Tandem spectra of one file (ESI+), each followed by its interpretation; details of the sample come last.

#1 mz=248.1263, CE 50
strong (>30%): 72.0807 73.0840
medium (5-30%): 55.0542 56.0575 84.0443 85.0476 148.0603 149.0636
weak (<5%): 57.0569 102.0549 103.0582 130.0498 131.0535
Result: Low-mass fragments fit 84.0443 C4H6NO+, 72.0807 C4H10N+, 55.0542 C4H7+. No formula scored well. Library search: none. The spectrum may be mixed. Retention 605 s.

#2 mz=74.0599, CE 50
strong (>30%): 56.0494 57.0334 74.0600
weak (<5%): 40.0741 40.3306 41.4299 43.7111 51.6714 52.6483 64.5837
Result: Likely formula C3H7NO ([M+H]+, ion C3H8NO+). (p = 0.89). Retention 605 s.
Candidates for C3H7NO [M+H]+, with the chance of each: Aminoacetone, CC(=O)CN (0.39); Propanamide, CCC(N)=O (0.09); 2-aminoprop-2-en-1-ol, C=C(N)CO (0.03); none of these (0.49)
Fragment ions: 74.0600 = C3H8NO+ precursor; 57.0334 = C3H5O+; 56.0494 = C3H6N+

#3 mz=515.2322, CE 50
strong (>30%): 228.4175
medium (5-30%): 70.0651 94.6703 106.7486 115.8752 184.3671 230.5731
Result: Best ion formula, uncertain: C20H36N4NaO10+. Another ion of the same compound would help confirm this. Some main peaks are unassigned, so the spectrum may be mixed. Retention 605 s.

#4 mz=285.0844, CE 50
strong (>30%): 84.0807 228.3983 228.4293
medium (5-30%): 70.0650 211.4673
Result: Best ion formula, uncertain: C10H18KN2O5+. Another ion of the same compound would help confirm this. Some main peaks are unassigned, so the spectrum may be mixed. Retention 606 s.

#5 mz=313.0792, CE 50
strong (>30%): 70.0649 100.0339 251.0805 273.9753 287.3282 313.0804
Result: Ion formula C14H14N2NaO5+; adduct and structure open. Another ion of the same compound would help confirm this. Retention 606 s.

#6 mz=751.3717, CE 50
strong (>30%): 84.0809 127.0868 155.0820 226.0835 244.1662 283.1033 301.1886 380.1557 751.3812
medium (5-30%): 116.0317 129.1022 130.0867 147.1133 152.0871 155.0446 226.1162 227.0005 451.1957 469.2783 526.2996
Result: Low-mass fragments fit 155.0446 C6H7N2O3+, 129.1022 C6H13N2O+, 127.0868 C6H11N2O+, 84.0809 C5H10N+. Commonly read as 84.0809 (lysine or pipecolate immonium), though other structures fit. No formula scored well. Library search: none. Retention 607 s.

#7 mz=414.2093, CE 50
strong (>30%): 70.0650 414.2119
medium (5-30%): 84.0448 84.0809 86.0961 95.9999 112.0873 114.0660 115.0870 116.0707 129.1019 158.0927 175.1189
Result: Best ion formula, uncertain: C16H28N7O6+. (p = 0.68). Retention 607 s.
Candidates for C16H27N7O6 [M+H]+, with the chance of each: NC(=O)CCC(NC(=O)C1CCC(=O)N1)C(=O)NC(CCCN=C(N)N)C(=O)O (0.41); none of these (0.59)
Fragment ions: 414.2119 = C16H28N7O6+ precursor; 175.1189 = C6H15N4O2+; 158.0927 = C6H12N3O2+; 129.1019 = C6H13N2O+; 116.0707 = C5H10NO2+; 115.0870 = C5H11N2O+; 114.0660 = C4H8N3O+; 112.0873 = C5H10N3+; 86.0961 = C5H12N+; 84.0809 = C5H10N+; 84.0448 = C4H6NO+; 70.0650 = C4H8N+

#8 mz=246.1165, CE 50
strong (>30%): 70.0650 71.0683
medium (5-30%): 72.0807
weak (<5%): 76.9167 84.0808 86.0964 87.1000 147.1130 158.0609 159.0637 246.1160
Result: Ion formula C10H17N2O5+; adduct and structure open. The selected precursor is its M+1 isotope peak. (p = 0.94). Retention 608 s.

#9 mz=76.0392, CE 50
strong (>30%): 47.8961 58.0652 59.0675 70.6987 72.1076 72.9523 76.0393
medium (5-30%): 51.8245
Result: Best ion formula, uncertain: C2H6NO2+. Some main peaks are unassigned, so the spectrum may be mixed. Retention 608 s.

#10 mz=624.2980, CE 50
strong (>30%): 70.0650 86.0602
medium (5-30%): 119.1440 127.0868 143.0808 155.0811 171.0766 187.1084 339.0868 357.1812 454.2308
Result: Likely formula C27H41N7O10 ([M+H]+, ion C27H42N7O10+). (p = 0.78). Retention 608 s.
Fragment ions: 357.1812 = C20H25N2O4+; 187.1084 = C8H15N2O3+; 171.0766 = C7H11N2O3+; 155.0811 = C7H11N2O2+; 143.0808 = C6H11N2O2+; 127.0868 = C6H11N2O+; 86.0602 = C4H8NO+; 70.0650 = C4H8N+

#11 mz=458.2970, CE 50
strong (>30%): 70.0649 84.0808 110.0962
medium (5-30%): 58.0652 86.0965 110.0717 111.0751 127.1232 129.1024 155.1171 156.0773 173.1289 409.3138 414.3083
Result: Neutral losses: CO2 to 414.3083. Low-mass fragments fit 129.1024 C6H13N2O+, 127.1232 C7H15N2+, 110.0962 C7H12N+, 86.0965 C5H12N+, 84.0808 C5H10N+, 70.0649 C4H8N+, 58.0652 C3H8N+. Commonly read as 84.0808 (lysine or pipecolate immonium), 70.0649 (proline immonium), though other structures fit. Formula candidates: C19H42ClN7NaO2+, score 0.41; C21H40N5O6+, score 0.28. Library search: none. Retention 608 s.

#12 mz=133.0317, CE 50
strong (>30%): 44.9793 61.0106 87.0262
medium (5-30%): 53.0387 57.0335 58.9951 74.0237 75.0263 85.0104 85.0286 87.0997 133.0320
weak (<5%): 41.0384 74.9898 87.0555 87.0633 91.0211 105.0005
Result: Likely formula C5H8O2S ([M+H]+, ion C5H9O2S+). (p = 0.72) The spectrum may be mixed. Retention 608 s.
Candidates for C5H8O2S [M+H]+, with the chance of each: 3-methylsulfanyloxolan-2-one, CSC1CCOC1=O (0.19); none of these (0.81)
Fragment ions: 133.0320 = C5H9O2S+ precursor; 105.0005 = C3H5O2S+; 91.0211 = C3H7OS+; 87.0262 = C4H7S+; 85.0286 = C4H5O2+; 85.0104 = C4H5S+; 74.9898 = C2H3OS+; 61.0106 = C2H5S+; 58.9951 = C2H3S+; 57.0335 = C3H5O+; 53.0387 = C4H5+; 44.9793 = CHS+

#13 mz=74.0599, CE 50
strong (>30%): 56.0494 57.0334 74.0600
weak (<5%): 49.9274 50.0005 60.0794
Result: Ion formula C3H8NO+; adduct and structure open. May be an in-source fragment. (p = 1.00). Retention 609 s.
Fragment ions: 74.0600 = C3H8NO+ precursor; 57.0334 = C3H5O+; 56.0494 = C3H6N+

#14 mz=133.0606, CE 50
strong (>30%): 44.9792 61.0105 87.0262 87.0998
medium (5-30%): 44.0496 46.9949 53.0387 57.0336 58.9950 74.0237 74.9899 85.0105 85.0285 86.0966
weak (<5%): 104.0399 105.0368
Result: Likely formula C4H8N2O3 ([M+H]+, ion C4H9N2O3+). Some main peaks are unassigned, so the spectrum may be mixed. The spectrum may be mixed. Retention 609 s.

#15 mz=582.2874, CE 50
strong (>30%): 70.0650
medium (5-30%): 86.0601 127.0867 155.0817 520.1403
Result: Low-mass fragments fit 155.0817 C7H11N2O2+, 127.0867 C6H11N2O+, 86.0601 C4H8NO+, 70.0650 C4H8N+. Commonly read as 70.0650 (proline immonium), though other structures fit. Formula candidates: C25H40N7O9+, score 0.15. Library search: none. Retention 610 s.

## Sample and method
Sample origin: Escherichia coli
Acquired on: Thermo Orbitrap Exploris 240
Dose: 4x MIC
Time: 4 h
Material: culture supernatant
Strain: clinical isolate
Title: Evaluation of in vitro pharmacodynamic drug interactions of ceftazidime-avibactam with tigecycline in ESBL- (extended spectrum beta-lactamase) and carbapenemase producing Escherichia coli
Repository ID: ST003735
